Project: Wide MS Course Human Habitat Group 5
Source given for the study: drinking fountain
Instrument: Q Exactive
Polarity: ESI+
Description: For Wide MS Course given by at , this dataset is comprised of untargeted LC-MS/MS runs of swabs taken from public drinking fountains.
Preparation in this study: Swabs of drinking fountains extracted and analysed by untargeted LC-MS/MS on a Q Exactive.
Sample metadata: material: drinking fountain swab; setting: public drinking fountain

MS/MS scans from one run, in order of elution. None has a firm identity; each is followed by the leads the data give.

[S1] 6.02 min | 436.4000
(81.070,6) = C6H9+
(83.086,5) = C6H11+
(85.102,22) = C6H13+
(89.060,100)
(95.086,8) = C7H11+
(97.102,5) = C7H13+
(107.070,7) = C4H11O3+
(109.066,4)
(109.101,5) = C8H13+
(133.086,61)
(151.098,6)
(173.133,5) = C13H17+
(177.112,13)
(195.123,22) = C8H19O5+
(239.149,26)
(391.341,23) = C22H47O5+ loss of C2H7N
(392.345,7)
(419.337,6)
(419.379,4)
(421.352,24)
(436.398,6) = C24H54NO5+ (precursor)
Assignment: Ion C24H54NO5+, likely [M+NH4]+ of C24H50O5; structure open. Estimated probability 0.82.
Chance of each structure for C24H50O5 [M+NH4]+: 2-[2-[2-(2-hexadecoxyethoxy)ethoxy]ethoxy]ethanol, CCCCCCCCCCCCCCCCOCCOCCOCCOCCO 0.50 | other 0.50

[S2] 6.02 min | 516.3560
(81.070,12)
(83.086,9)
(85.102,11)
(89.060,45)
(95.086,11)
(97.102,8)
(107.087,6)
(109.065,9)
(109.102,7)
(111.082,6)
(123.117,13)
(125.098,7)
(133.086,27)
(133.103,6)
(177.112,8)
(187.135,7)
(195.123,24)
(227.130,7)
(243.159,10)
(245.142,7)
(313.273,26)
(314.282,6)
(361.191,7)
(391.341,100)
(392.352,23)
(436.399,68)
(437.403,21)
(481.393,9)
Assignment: Mass differences fit SO3 to 436.399. Fragments with one fitting formula: 123.117 C9H15+, 109.102 C8H13+, 109.065 C7H9O+, 97.102 C7H13+, 95.086 C7H11+, 89.060 C4H9O2+, 85.102 C6H13+, 83.086 C6H11+, 81.070 C6H9+.

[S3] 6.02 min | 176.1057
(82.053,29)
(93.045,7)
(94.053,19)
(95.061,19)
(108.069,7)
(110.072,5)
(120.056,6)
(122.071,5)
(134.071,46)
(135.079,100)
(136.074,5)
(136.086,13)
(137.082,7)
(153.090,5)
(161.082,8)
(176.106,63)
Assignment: Fragments with one fitting formula: 137.082 C6H9N4+, 134.071 C7H8N3+, 120.056 C6H6N3+, 110.072 C5H8N3+.

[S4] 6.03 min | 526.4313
(81.070,8) = C6H9+
(83.086,5) = C6H11+
(85.102,22) = C6H13+
(87.045,8) = C4H7O2+
(89.060,100)
(90.064,5)
(93.071,4)
(95.051,4)
(95.086,8) = C7H11+
(97.102,5) = C7H13+
(99.045,5)
(99.118,4)
(109.102,5)
(133.086,76)
(134.090,6)
(149.096,5)
(163.112,5) = C11H15O+
(167.108,4)
(177.112,20)
(191.107,6) = C12H15O2+
(209.117,7) = C12H17O3+
(327.201,14) = C14H31O8+
(353.311,4)
(446.271,4)
(447.353,5)
(493.390,5)
(509.405,16) = C27H57O8+ loss of NH3
(510.406,6)
Assignment: Ion C27H60NO8+, likely [M+NH4]+ of C27H56O8; structure open. Class: Organooxygen compounds. Estimated probability 0.90.
Chance of each structure for C27H56O8 [M+NH4]+: CCCCCCCCCCCCCOCCOCCOCCOCCOCCOCCOCCO 0.19 | CCCCCCCCCCCC(C)OCCOCCOCCOCCOCCOCCOCCO (in silico) 0.10 | other 0.71

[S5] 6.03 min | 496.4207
(85.102,19) = C6H13+
(89.060,100)
(90.063,5)
(97.102,6) = C7H13+
(133.086,52)
(177.112,14)
(283.175,14) = C12H27O7+
(285.279,6)
(479.394,18) = C26H55O7+ loss of NH3
(480.398,6)
Assignment: Tentatively 3,6,9,12,15,18-Hexaoxadotriacontan-1-ol, CCCCCCCCCCCCCCOCCOCCOCCOCCOCCOCCO or a related isomer (C26H54O7, [M+NH4]+). Estimated probability 0.59.
Chance of each structure for C26H54O7 [M+NH4]+: 3,6,9,12,15,18-Hexaoxadotriacontan-1-ol, CCCCCCCCCCCCCCOCCOCCOCCOCCOCCOCCO 0.59 | other 0.41

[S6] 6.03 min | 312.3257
(81.071,1)
(83.087,1)
(85.102,1)
(88.076,14) = C4H10NO+
(89.061,1)
(89.080,1)
(91.056,2)
(95.087,2)
(98.985,1)
(109.102,1) = C8H13+
(121.102,1)
(133.087,2)
(239.149,3)
(256.266,1)
(270.283,1)
(271.286,1)
(312.326,100) = C20H42NO+ (precursor)
Assignment: Ion C20H42NO+, likely [M+H]+ of C20H41NO; structure open. Estimated probability 0.81.
Chance of each structure for C20H41NO [M+H]+: N-octadecylacetamide, CCCCCCCCCCCCCCCCCCNC(C)=O 0.05 | 4-hexadecylmorpholine, CCCCCCCCCCCCCCCCN1CCOCC1 0.05 | N-hexadecylbutanamide, CCCCCCCCCCCCCCCCNC(=O)CCC 0.04 | other 0.86

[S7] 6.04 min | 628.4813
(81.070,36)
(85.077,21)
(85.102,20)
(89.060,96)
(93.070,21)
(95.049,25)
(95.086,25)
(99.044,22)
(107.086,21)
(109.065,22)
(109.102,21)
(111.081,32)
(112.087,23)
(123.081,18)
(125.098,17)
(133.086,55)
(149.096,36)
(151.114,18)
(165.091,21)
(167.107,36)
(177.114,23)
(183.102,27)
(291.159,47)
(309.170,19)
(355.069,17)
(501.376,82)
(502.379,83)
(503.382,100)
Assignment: Fragments with one fitting formula: 111.081 C7H11O+, 109.102 C8H13+, 109.065 C7H9O+, 107.086 C8H11+, 99.044 C5H7O2+, 95.086 C7H11+, 95.049 C6H7O+, 93.070 C7H9+, 89.060 C4H9O2+, 85.102 C6H13+, 85.077 C4H9N2+, 81.070 C6H9+.

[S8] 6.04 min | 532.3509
(83.086,4) = C6H11+
(85.102,17) = C6H13+
(89.060,100) = C4H9O2+
(90.064,5)
(97.102,5) = C7H13+
(133.086,61)
(134.089,4)
(151.096,5) = C6H15O4+
(177.112,12) = C8H17O4+
(239.149,26) = C10H23O6+
(285.278,6) = C18H37O2+
(435.368,82) = C24H51O6+ loss of H3NO3S
(436.371,26)
Assignment: Tentatively CCCCCCCCCCCCCCOCCOCCOCCOCCOCCOS(=O)(=O)O or a related isomer (C24H50O9S, [M+NH4]+). Class: Organic sulfuric acids and derivatives. Estimated probability 0.59.
Chance of each structure for C24H50O9S [M+NH4]+: CCCCCCCCCCCCCCOCCOCCOCCOCCOCCOS(=O)(=O)O 0.59 | other 0.41

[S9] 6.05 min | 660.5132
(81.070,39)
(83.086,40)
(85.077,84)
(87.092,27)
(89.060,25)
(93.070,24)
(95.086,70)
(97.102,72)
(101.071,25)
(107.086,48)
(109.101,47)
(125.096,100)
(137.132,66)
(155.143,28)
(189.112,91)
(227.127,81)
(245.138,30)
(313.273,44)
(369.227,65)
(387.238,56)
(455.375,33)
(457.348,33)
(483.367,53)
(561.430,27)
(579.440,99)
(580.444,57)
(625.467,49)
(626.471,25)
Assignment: Fragments with one fitting formula: 155.143 C10H19O+, 137.132 C10H17+, 109.101 C8H13+, 107.086 C8H11+, 101.071 C4H9N2O+, 97.102 C7H13+, 95.086 C7H11+, 93.070 C7H9+, 89.060 C4H9O2+, 87.092 C4H11N2+, 85.077 C4H9N2+, 83.086 C6H11+, 81.070 C6H9+.

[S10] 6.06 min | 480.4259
(83.086,5) = C6H11+
(85.103,19)
(89.060,100)
(95.086,4) = C7H11+
(97.102,5) = C7H13+
(111.117,4) = C8H15+
(133.086,67)
(151.098,5)
(177.112,20)
(195.122,4) = C8H19O5+
(239.148,21) = C10H23O6+
(283.175,15)
(285.278,5)
(435.368,42) = C24H51O6+ loss of C2H7N
(436.371,16)
(445.365,4)
(465.377,14)
(480.425,18) = C26H58NO6+ (precursor)
Assignment: Tentatively 2-[2-[2-[2-(2-hexadecoxyethoxy)ethoxy]ethoxy]ethoxy]ethanol, CCCCCCCCCCCCCCCCOCCOCCOCCOCCOCCO or a related isomer (C26H54O6, [M+NH4]+). Estimated probability 0.57.
Chance of each structure for C26H54O6 [M+NH4]+: 2-[2-[2-[2-(2-hexadecoxyethoxy)ethoxy]ethoxy]ethoxy]ethanol, CCCCCCCCCCCCCCCCOCCOCCOCCOCCOCCO 0.57 | other 0.43

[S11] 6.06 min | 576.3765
(83.086,5) = C6H11+
(85.102,17) = C6H13+
(89.060,100) = C4H9O2+
(90.063,5)
(97.102,6) = C7H13+
(133.086,56)
(177.112,20) = C8H17O4+
(283.175,17) = C12H27O7+
(285.278,9) = C18H37O2+
(479.394,55) = C26H55O7+ loss of H3NO3S
(480.397,22)
(496.420,8)
Assignment: Tentatively CCCCCCCCCCCCCCOCCOCCOCCOCCOCCOCCOS(=O)(=O)O or a related isomer (C26H54O10S, [M+NH4]+). Estimated probability 0.54.
Chance of each structure for C26H54O10S [M+NH4]+: CCCCCCCCCCCCCCOCCOCCOCCOCCOCCOCCOS(=O)(=O)O 0.54 | other 0.46

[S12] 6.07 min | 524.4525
(81.070,5) = C6H9+
(85.102,19) = C6H13+
(89.060,100)
(95.086,4) = C7H11+
(97.102,5) = C7H13+
(117.091,5) = C6H13O2+
(133.086,69)
(177.112,25)
(283.175,18) = C12H27O7+
(285.278,8) = C18H37O2+
(327.201,11)
(479.394,32) = C26H55O7+ loss of C2H7N
(480.397,12)
(509.404,9)
(524.453,30) = C28H62NO7+ (precursor)
Assignment: Ion C28H62NO7+, likely [M+NH4]+ of C28H58O7; structure open. Estimated probability 0.85.
Chance of each structure for C28H58O7 [M+NH4]+: CCCCCCCCCCCCCCCCOCCOCCOCCOCCOCCOCCO 0.50 | other 0.50

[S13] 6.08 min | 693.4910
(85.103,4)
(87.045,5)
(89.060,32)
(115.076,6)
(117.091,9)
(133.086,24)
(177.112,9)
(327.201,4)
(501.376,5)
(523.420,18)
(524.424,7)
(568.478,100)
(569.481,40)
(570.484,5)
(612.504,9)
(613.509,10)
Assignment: Fragments with one fitting formula: 117.091 C6H13O2+, 115.076 C6H11O2+, 89.060 C4H9O2+.

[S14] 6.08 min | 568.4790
(81.070,7) = C6H9+
(83.086,4) = C6H11+
(85.077,5)
(85.102,21) = C6H13+
(87.045,6)
(89.060,100)
(93.070,7) = C7H9+
(95.086,5) = C7H11+
(97.103,6)
(107.086,5) = C8H11+
(109.102,6) = C8H13+
(117.091,6) = C6H13O2+
(133.086,68)
(137.096,10) = C9H13O+
(149.096,5)
(155.107,6) = C9H15O2+
(177.112,25)
(221.142,5)
(283.179,4)
(285.278,5) = C18H37O2+
(327.201,11) = C14H31O8+
(329.310,4)
(371.227,7)
(489.286,6)
(523.422,14) = C28H59O8+ loss of C2H7N
(524.426,5)
(553.432,10)
(568.480,22) = C30H66NO8+ (precursor)
Assignment: Tentatively CCCCCCCCCCCCCCCCOCCOCCOCCOCCOCCOCCOCCO or a related isomer (C30H62O8, [M+NH4]+). Estimated probability 0.52.
Chance of each structure for C30H62O8 [M+NH4]+: CCCCCCCCCCCCCCCCOCCOCCOCCOCCOCCOCCOCCO 0.43 | other 0.57

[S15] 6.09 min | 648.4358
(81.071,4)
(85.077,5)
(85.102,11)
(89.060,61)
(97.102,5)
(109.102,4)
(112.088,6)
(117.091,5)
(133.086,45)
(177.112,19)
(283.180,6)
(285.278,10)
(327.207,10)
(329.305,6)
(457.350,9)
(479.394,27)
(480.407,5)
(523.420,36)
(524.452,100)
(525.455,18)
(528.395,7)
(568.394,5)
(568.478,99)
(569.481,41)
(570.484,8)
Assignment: Fragments with one fitting formula: 89.060 C4H9O2+, 85.102 C6H13+.

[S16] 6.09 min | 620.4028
(83.086,4) = C6H11+
(85.102,17) = C6H13+
(87.045,5) = C4H7O2+
(89.060,100) = C4H9O2+
(90.064,4)
(97.102,8) = C7H13+
(117.091,6) = C6H13O2+
(125.096,5)
(133.086,60)
(134.090,5)
(177.112,20) = C8H17O4+
(227.128,5) = C12H19O4+
(285.278,11) = C18H37O2+
(327.201,14) = C14H31O8+
(329.305,6) = C20H41O3+
(457.350,10)
(523.420,48) = C28H59O8+ loss of H3NO3S
(524.424,17)
(540.447,17)
(541.450,6)
Assignment: Likely CCCCCCCCCCCCCCOCCOCCOCCOCCOCCOCCOCCOS(=O)(=O)O or a close isomer (C28H58O11S, [M+NH4]+). Class: Organic sulfuric acids and derivatives. Estimated probability 0.71.
Chance of each structure for C28H58O11S [M+NH4]+: CCCCCCCCCCCCCCOCCOCCOCCOCCOCCOCCOCCOS(=O)(=O)O 0.71 | other 0.29

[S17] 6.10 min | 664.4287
(85.077,5)
(85.102,17) = C6H13+
(87.045,6) = C4H7O2+
(89.060,100) = C4H9O2+
(97.103,6)
(117.091,10) = C6H13O2+
(133.086,64)
(177.112,22) = C8H17O4+
(285.278,9) = C18H37O2+
(327.077,7)
(329.305,5) = C20H41O3+
(371.227,8) = C16H35O9+
(383.140,14)
(384.143,6)
(439.203,24)
(440.206,12)
(495.265,33)
(496.269,21)
(497.270,5)
(501.375,12)
(551.328,14) = C27H51O9S+
(552.332,11)
(567.447,32) = C30H63O9+ loss of H3NO3S
(568.451,14)
(584.474,20)
(585.477,8)
(607.390,10)
(608.394,10)
Assignment: Ion C30H66NO12S+, likely [M+NH4]+ of C30H62O12S; structure open. Class: Organic sulfuric acids and derivatives. Estimated probability 0.90.
Chance of each structure for C30H62O12S [M+NH4]+: CCCCCCCCCCCCCCOCCOCCOCCOCCOCCOCCOCCOCCOS(=O)(=O)O 0.50 | other 0.50

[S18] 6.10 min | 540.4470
(83.086,5) = C6H11+
(85.102,20) = C6H13+
(87.045,6) = C4H7O2+
(89.060,100)
(90.064,5)
(95.086,4) = C7H11+
(97.102,6) = C7H13+
(109.102,5) = C8H13+
(111.082,7)
(117.091,6) = C6H13O2+
(133.086,58)
(177.112,22)
(285.279,6) = C18H37O2+
(327.201,11) = C14H31O8+
(447.346,5)
(523.420,13) = C28H59O8+ loss of NH3
(524.424,7)
Assignment: Tentatively CCCCCCCCCCCCCCOCCOCCOCCOCCOCCOCCOCCO or a related isomer (C28H58O8, [M+NH4]+). Class: Organooxygen compounds. Estimated probability 0.51.
Chance of each structure for C28H58O8 [M+NH4]+: CCCCCCCCCCCCCCOCCOCCOCCOCCOCCOCCOCCO 0.51 | other 0.49

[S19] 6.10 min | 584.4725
(81.070,9) = C6H9+
(83.087,6)
(85.102,20) = C6H13+
(87.045,8) = C4H7O2+
(89.060,100) = C4H9O2+
(93.071,6)
(95.086,7) = C7H11+
(97.102,8) = C7H13+
(109.065,6) = C7H9O+
(109.101,6) = C8H13+
(111.082,7)
(117.091,6) = C6H13O2+
(133.086,56)
(149.098,11)
(163.112,6) = C11H15O+
(167.107,7) = C10H15O2+
(177.112,19) = C8H17O4+
(183.102,9) = C10H15O3+
(195.102,7) = C11H15O3+
(275.164,7) = C17H23O3+
(285.278,7) = C18H37O2+
(293.174,18) = C17H25O4+
(371.228,6) = C16H35O9+
(457.350,7)
(458.351,8)
(459.355,7)
(549.414,6)
(567.446,11) = C30H63O9+ loss of NH3
Assignment: Ion C30H66NO9+, likely [M+NH4]+ of C30H62O9; structure open. Estimated probability 0.75.
Chance of each structure for C30H62O9 [M+NH4]+: CCCCCCCCCCCCCCOCCOCCOCCOCCOCCOCCOCCOCCO 0.44 | other 0.56
